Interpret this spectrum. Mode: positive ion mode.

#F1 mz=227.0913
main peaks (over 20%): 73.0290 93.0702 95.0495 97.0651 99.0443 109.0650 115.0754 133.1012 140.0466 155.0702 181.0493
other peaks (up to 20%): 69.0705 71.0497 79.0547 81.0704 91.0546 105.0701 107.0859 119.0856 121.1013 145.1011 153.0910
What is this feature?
[M+H]+ of C11H14O5; best candidate, uncertain: COc1cc(C(=O)CCO)cc(OC)c1O. (p = 0.65). CE 27.5.
Ranked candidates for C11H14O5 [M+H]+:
  65% COc1cc(C(=O)CCO)cc(OC)c1O
  35% something else
Annotated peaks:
  69.0705: C5H9+
  71.0497: C4H7O+
  73.0290: C3H5O2+
  79.0547: C6H7+
  81.0704: C6H9+
  91.0546: C7H7+
  93.0702: C7H9+
  95.0495: C6H7O+
  97.0651: C6H9O+
  99.0443: C5H7O2+
  105.0701: C8H9+
  107.0859: C8H11+
  109.0650: C7H9O+
  115.0754: C6H11O2+
  119.0856: C9H11+
  121.1013: C9H13+
  140.0466: C7H8O3+•
  153.0910: C9H13O2+
  155.0702: C8H11O3+
  181.0493: C9H9O4+

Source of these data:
Species named by the depositors: Illicium henryi
Mass spectrometer: Q Exactive
Data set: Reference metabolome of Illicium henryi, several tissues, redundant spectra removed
